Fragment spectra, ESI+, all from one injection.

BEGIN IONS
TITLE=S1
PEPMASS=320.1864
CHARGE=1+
320.1864 999 C18H26NO4+ (precursor)
230.1544 40 C15H20NO+ loss of C3H6O3
302.1409 27
258.1496 20 C16H20NO2+ loss of C2H6O2
302.1762 18 C18H24NO3+ loss of H2O
206.0501 17
246.1494 17 C15H20NO2+ loss of C3H6O2
176.1434 11 C12H18N+
276.1610 11
274.1456 9
END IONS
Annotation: Ion formula probably C18H26NO4+. It comes off at 0.7 min.

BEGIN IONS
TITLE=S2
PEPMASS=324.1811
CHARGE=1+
324.1800 999 C17H26NO5+ (precursor)
292.1396 153
138.1279 97
130.0864 92
274.1288 38
146.0814 37
307.1285 34
87.0442 33 C4H7O2+
160.0971 31 C7H14NO3+
116.0708 30
END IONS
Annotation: Ion formula probably C17H26NO5+. A better scan would help confirm this. It comes off at 0.7 min.

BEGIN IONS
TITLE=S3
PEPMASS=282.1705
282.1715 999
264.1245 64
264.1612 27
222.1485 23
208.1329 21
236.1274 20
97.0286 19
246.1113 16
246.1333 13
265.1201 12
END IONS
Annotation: Ion formula probably C15H24NO4+. It comes off at 0.7 min.

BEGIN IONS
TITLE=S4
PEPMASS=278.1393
278.1402 999 C15H20NO4+ (precursor)
260.1294 54 C15H18NO3+ loss of H2O
260.1657 29
260.0924 26
218.1177 23 C13H16NO2+ loss of C2H4O2
246.1126 22 C14H16NO3+ loss of CH4O
158.0816 20 C7H12NO3+
232.1330 19 C14H18NO2+ loss of CH2O2
232.0972 16 C13H14NO3+ loss of C2H6O
234.1488 16 C14H20NO2+ loss of CO2
END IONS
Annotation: C15H20NO4+; most likely C15H19NO4 as [M+H]+. No structure assigned. It comes off at 0.7 min.

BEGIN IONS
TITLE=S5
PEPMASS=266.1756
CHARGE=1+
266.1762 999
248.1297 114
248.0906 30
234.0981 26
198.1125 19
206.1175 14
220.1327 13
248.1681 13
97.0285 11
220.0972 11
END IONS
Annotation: Composition C15H24NO3+; not identified further. A better scan would help confirm this. It comes off at 0.8 min.

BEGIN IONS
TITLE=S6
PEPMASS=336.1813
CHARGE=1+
336.1812 999 C18H26NO5+ (precursor)
319.1288 39
176.0921 32 C7H14NO4+
318.1355 32
138.0552 30 C7H8NO2+
318.1713 28 C18H24NO4+ loss of H2O
101.0598 21 C5H9O2+
126.0551 21 C6H8NO2+
162.1126 19 C7H16NO3+
97.0285 18 C5H5O2+
END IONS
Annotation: C18H26NO5+; most likely C18H25NO5 as [M+H]+. No structure assigned. A better scan would help confirm this. It comes off at 0.8 min.

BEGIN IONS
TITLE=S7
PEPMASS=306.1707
306.1711 999 C17H24NO4+ (precursor)
288.1609 24
288.1327 19
289.1204 12
271.0808 12
121.0283 12 C7H5O2+
130.0864 12 C6H12NO2+
274.1453 12
288.1973 11
260.1285 11 C15H18NO3+ loss of C2H6O
END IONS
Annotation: Ion formula probably C17H24NO4+. It comes off at 0.8 min.

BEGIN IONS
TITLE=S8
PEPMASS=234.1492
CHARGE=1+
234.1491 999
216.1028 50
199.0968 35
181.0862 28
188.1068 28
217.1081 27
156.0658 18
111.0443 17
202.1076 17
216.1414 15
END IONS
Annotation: Ion formula probably C14H20NO2+. It comes off at 0.8 min.

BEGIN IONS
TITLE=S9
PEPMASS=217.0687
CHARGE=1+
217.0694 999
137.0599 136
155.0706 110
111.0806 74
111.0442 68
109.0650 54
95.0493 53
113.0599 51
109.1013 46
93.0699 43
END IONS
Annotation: C7H14NaO6+; most likely C7H14O6 as [M+Na]+. No structure assigned. It comes off at 0.8 min.

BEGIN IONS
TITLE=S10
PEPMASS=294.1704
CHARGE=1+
294.1706 999 C16H24NO4+ (precursor)
262.1288 173
244.1182 50
121.0285 35 C7H5O2+
111.0442 33 C6H7O2+
232.1172 28
83.0495 27 C5H7O+
172.0970 27 C8H14NO3+
99.0442 26 C5H7O2+
85.0287 26 C4H5O2+
END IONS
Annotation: Ion formula probably C16H24NO4+. It comes off at 0.8 min.

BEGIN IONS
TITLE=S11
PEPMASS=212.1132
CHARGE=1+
85.0286 999 C4H5O2+
127.0391 699 C6H7O3+ loss of CH11NO3
145.0497 642 C6H9O4+ loss of CH9NO2
91.0391 452 C3H7O3+
163.0603 383 C6H11O5+ loss of CH7NO
97.0285 323 C5H5O2+
194.0655 156
99.0442 151 C5H7O2+
87.0442 116 C4H7O2+
159.0655 95 C7H11O4+ loss of 2 H2O + NH3
END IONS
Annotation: Tentatively Methyl beta-galactoside, COC1OC(CO)C(O)C(O)C1O or a related isomer (C7H14O6, [M+NH4]+). It comes off at 0.8 min.
Candidates for C7H14O6 [M+NH4]+, with the chance of each: 50% Methyl beta-galactoside, COC1OC(CO)C(O)C(O)C1O; 11% 1-(5-hydroxy-4-methoxy-1,3-dioxan-2-yl)ethane-1,2-diol, COC1OC(C(O)CO)OCC1O; 39% none of these

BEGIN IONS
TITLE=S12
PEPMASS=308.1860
308.1858 999 C17H26NO4+ (precursor)
162.1127 227 C7H16NO3+
276.1449 75
135.0442 67 C8H7O2+
176.0922 53 C7H14NO4+
181.0498 40 C9H9O4+
258.0961 33
130.0865 31 C6H12NO2+
162.0768 28 C6H12NO4+
291.1322 26
END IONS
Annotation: Composition C17H26NO4+; not identified further. A better scan would help confirm this. It comes off at 0.8 min.

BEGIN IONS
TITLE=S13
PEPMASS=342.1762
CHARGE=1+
85.0286 999 C4H5O2+
87.0443 937 C4H7O2+
127.0392 640 C6H7O3+
111.0442 382 C6H7O2+
97.0286 373 C5H5O2+
129.0547 364 C6H9O3+
307.1545 349
99.0442 330 C5H7O2+
325.1305 320
145.0497 311 C6H9O4+
END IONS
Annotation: C13H28NO9+; most likely C13H24O9 as [M+NH4]+. No structure assigned. It comes off at 0.9 min.

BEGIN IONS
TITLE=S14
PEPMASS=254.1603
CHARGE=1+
127.0390 999 C6H7O3+
141.0548 943 C7H9O3+
169.0499 663
97.0285 619 C5H5O2+
126.0914 503
99.0443 460 C5H7O2+
187.0607 448
123.0443 422 C7H7O2+
85.0285 406 C4H5O2+
87.0443 406 C4H7O2+
END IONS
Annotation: Composition C10H24NO6+; not identified further. A better scan would help confirm this. It comes off at 0.9 min.

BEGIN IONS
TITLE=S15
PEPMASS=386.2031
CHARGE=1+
87.0442 999 C4H7O2+
85.0286 825 C4H5O2+
97.0286 510 C5H5O2+
127.0392 483 C6H7O3+
99.0442 480 C5H7O2+
155.0340 428 C7H7O4+
111.0442 416 C6H7O2+
169.0496 350 C8H9O4+
129.0547 332 C6H9O3+
83.0494 290 C5H7O+
END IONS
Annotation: Ion formula probably C15H32NO10+. Another ion of the same compound would help confirm this. It comes off at 0.9 min.

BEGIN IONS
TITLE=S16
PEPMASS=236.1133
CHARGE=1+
138.0551 999 C7H8NO2+ loss of C2H10O4
126.0551 912 C6H8NO2+
204.0868 435 C8H14NO5+ loss of CH4O
144.0656 434 C6H10NO3+ loss of C3H8O3
186.0763 329 C8H12NO4+ loss of CH6O2
84.0446 323 C4H6NO+
97.0285 245 C5H5O2+
168.0657 232 C8H10NO3+ loss of CH8O3
98.0601 160 C5H8NO+
178.0896 121
END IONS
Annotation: [M+H]+ of C9H17NO6; probably Methyl 2-acetamido-2-deoxy-glucopyranoside, COC1OC(CO)C(O)C(O)C1NC(C)=O or a near isomer. Class: Organooxygen compounds. It comes off at 0.9 min.

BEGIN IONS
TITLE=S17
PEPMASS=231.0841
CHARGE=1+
231.0843 999 C8H16NaO6+ (precursor)
146.0813 152
111.0441 60 C6H7O2+
213.1253 47
114.0915 44
95.0494 43 C6H7O+
199.0582 37 C7H12NaO5+ loss of CH4O
83.0493 36 C5H7O+
97.0286 35 C5H5O2+
109.0651 34 C7H9O+
END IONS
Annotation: Ion formula probably C8H16NaO6+. It comes off at 0.9 min.

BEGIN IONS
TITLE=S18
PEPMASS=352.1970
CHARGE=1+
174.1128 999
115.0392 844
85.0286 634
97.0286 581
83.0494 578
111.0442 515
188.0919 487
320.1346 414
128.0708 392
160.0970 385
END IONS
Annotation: Ranked ion formulas (unconfirmed): C15H30NO8+ 0.85. If C15H30NO8+: main product ions: 188.0919 C8H14NO4+, 174.1128 C8H16NO3+, 160.0970 C7H14NO3+, 115.0392 C5H7O3+, 111.0442 C6H7O2+, 97.0286 C5H5O2+, 85.0286 C4H5O2+, 83.0494 C5H7O+. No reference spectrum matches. It comes off at 0.9 min.

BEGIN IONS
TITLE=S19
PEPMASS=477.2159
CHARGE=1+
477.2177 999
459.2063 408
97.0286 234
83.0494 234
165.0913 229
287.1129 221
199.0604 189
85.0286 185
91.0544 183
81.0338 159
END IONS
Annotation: Mass differences fit H2O to 459.2063. Fragments with one fitting formula: 165.0913 C10H13O2+, 97.0286 C5H5O2+, 91.0544 C7H7+, 85.0286 C4H5O2+, 83.0494 C5H7O+, 81.0338 C5H5O+. Possible markers: 91.0544 (benzyl or tropylium). Ranked ion formulas (unconfirmed): C22H39O7P2+ 0.36; C22H37O9S+ 0.20. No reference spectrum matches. It comes off at 1.0 min.

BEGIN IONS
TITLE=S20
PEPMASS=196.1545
87.0442 999 C4H7O2+
147.0653 294
85.0286 230 C4H5O2+
129.0547 200
75.0444 197 C3H7O2+
101.0598 140 C5H9O2+ loss of C3H13NO2
115.0391 127
99.0442 85 C5H7O2+ loss of C3H15NO2
97.0285 83
178.0860 71
END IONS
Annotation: C8H22NO4+; most likely C8H18O4 as [M+NH4]+. No structure assigned. It comes off at 1.0 min.

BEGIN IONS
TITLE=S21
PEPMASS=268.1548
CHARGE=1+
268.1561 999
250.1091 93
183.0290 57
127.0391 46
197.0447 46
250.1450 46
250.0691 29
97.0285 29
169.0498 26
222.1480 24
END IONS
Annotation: Ion formula probably C14H22NO4+. It comes off at 1.1 min.

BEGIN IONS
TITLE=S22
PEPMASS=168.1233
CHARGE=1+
89.0599 999 C4H9O2+ (piece *CCOCCO)
151.0967 533 C6H15O4+ loss of NH3
133.0861 121 C6H13O3+ loss of H2O + NH3
126.0551 63
107.0704 58 C4H11O3+ (piece *OCCOCCO)
150.0914 28
150.0551 21
END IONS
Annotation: [M+NH4]+ of C6H14O4, probably Triethylene glycol, OCCOCCOCCO. Class: Organooxygen compounds. It comes off at 1.1 min.
Candidates for C6H14O4 [M+NH4]+, with the chance of each: 81% Triethylene glycol, OCCOCCOCCO; 19% none of these

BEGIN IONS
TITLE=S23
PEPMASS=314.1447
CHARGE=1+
127.0391 999 C6H7O3+
229.0710 883 C10H13O6+ loss of CH11NO3
265.0921 623 C10H17O8+ loss of CH7NO
115.0391 536 C5H7O3+
133.0497 509 C5H9O4+
97.0285 478 C5H5O2+
85.0286 476 C4H5O2+
103.0391 271 C4H7O3+
139.0392 217 C7H7O3+
169.0497 217 C8H9O4+
END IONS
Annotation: Tentatively COC(=O)C1(OC)CC(O)C(O)C(C(O)C(O)CO)O1 or a related isomer (C11H20O9, [M+NH4]+). It comes off at 1.1 min.
Candidates for C11H20O9 [M+NH4]+, with the chance of each: 20% COC(=O)C1(OC)CC(O)C(O)C(C(O)C(O)CO)O1; 80% none of these

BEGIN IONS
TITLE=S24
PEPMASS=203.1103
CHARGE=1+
99.0442 999 C5H7O2+
141.0912 380 C8H13O2+ loss of C2H6S
203.1092 327 C10H19O2S+ (precursor)
95.0857 158 C7H11+
97.0650 111 C6H9O+
123.0806 111 C8H11O+ loss of C2H8OS
81.0702 87 C6H9+
83.0493 38
111.0443 32
111.0806 29
END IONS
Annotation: Ion formula probably C10H19O2S+. It comes off at 1.1 min.

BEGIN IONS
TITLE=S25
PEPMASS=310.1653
310.1657 999 C16H24NO5+ (precursor)
293.1133 99
292.1223 62
85.0286 41 C4H5O2+
293.1416 37
83.0494 37 C5H7O+
265.1178 35
99.0442 32 C5H7O2+
292.1573 31
97.0285 31 C5H5O2+
END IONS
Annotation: Composition C16H24NO5+; not identified further. Another ion of the same compound would help confirm this. It comes off at 1.2 min.

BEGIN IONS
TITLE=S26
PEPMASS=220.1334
220.1334 999 C13H18NO2+ (precursor)
128.0707 502 C6H10NO2+ loss of C7H8
170.0813 428
188.0919 332
126.0551 257 C6H8NO2+ loss of C7H10
111.0442 221 C6H7O2+
110.0602 189 C6H8NO+
84.0446 173 C4H6NO+
146.0813 156
83.0493 107 C5H7O+
END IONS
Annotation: C13H18NO2+; most likely C13H17NO2 as [M+H]+. No structure assigned. It comes off at 1.2 min.

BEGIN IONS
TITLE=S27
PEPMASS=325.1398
325.1413 999 C15H21N2O6+ (precursor)
307.1294 310 C15H19N2O5+ loss of H2O
307.0929 148
293.1440 132
308.1177 113
289.1179 85 C15H17N2O4+ loss of 2 H2O
87.0441 72 C4H7O2+
85.0286 67 C4H5O2+
279.1341 66 C14H19N2O4+ loss of CH2O2
130.0864 61 C6H12NO2+
END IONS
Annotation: Ion formula probably C15H21N2O6+. It comes off at 1.2 min.

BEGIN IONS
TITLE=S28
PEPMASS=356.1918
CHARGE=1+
339.1155 999
85.0286 857 C4H5O2+
99.0442 829 C5H7O2+
111.0442 760 C6H7O2+
87.0443 636 C4H7O2+
127.0393 535 C6H7O3+
129.0549 516 C6H9O3+
83.0494 481 C5H7O+
338.1278 435
321.1047 421
END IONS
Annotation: C14H30NO9+; most likely C14H26O9 as [M+NH4]+. No structure assigned. It comes off at 1.3 min.

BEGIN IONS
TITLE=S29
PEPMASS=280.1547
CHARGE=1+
280.1553 999 C15H22NO4+ (precursor)
262.1064 75
248.1136 48
262.1447 35 C15H20NO3+ loss of H2O
111.0443 31 C6H7O2+
230.1019 29
248.0916 28
234.1479 20
83.0494 20 C5H7O+
234.1119 19 C13H16NO3+ loss of C2H6O
END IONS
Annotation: Ion formula probably C15H22NO4+. It comes off at 1.3 min.

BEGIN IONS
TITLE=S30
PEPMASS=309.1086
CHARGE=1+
309.1093 999 C14H17N2O6+ (precursor)
291.0982 458 C14H15N2O5+ loss of H2O
291.1339 422
273.0873 224 C14H13N2O4+ loss of 2 H2O
292.1218 90
87.0443 82 C4H7O2+
126.0550 78 C6H8NO2+
263.1052 75
111.0441 71 C6H7O2+
245.0918 65 C13H13N2O3+ loss of CH2O2 + H2O
END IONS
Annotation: C14H17N2O6+; most likely C14H16N2O6 as [M+H]+. No structure assigned. It comes off at 1.4 min.

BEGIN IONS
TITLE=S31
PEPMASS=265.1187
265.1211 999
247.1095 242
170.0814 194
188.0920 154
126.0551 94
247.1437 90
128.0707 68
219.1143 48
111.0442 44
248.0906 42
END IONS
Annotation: Mass differences fit CH2O2 to 219.1143. Fragments with one fitting formula: 170.0814 C8H12NO3+, 128.0707 C6H10NO2+, 126.0551 C6H8NO2+, 111.0442 C6H7O2+. Formula: undetermined. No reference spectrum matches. It comes off at 1.4 min.

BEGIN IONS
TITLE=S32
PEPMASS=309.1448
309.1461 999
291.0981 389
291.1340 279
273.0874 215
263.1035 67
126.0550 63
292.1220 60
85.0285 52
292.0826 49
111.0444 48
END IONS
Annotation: Composition C15H21N2O5+; not identified further. A better scan would help confirm this. It comes off at 1.4 min.

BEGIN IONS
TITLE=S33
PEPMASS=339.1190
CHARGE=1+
339.1190 999 C15H19N2O7+ (precursor)
321.1083 778 C15H17N2O6+ loss of H2O
321.1447 566
293.1133 351 C14H17N2O5+ loss of CH2O2
322.1348 324
322.0942 245
303.0971 206 C15H15N2O5+ loss of 2 H2O
303.1329 167
277.1185 165 C14H17N2O4+ loss of CH2O3
275.1024 150 C14H15N2O4+ loss of CH2O2 + H2O
END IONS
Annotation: C15H19N2O7+; most likely C15H18N2O7 as [M+H]+. No structure assigned. It comes off at 1.4 min.

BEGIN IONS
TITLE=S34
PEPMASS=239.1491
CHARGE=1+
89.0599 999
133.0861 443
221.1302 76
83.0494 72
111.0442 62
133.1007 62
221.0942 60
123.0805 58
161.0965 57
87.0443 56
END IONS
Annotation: Fragments with one fitting formula: 133.0861 C6H13O3+, 89.0599 C4H9O2+. Possible markers: 133.0861 (polyethylene glycol unit), 89.0599 (polyethylene glycol unit). Ranked ion formulas (unconfirmed): C10H23O6+ 0.46. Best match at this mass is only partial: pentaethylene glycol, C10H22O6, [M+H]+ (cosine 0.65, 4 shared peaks). It comes off at 1.5 min.

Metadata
Source given for the study: environmental samples
Mass spectrometer: Q Exactive
Study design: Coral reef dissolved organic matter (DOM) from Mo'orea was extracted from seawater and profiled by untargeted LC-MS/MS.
Material: seawater DOM (PPL extract)
Method: Q Exactive LC-MS/MS, PPL extract
Setting: coral reef, Mo'orea
Study: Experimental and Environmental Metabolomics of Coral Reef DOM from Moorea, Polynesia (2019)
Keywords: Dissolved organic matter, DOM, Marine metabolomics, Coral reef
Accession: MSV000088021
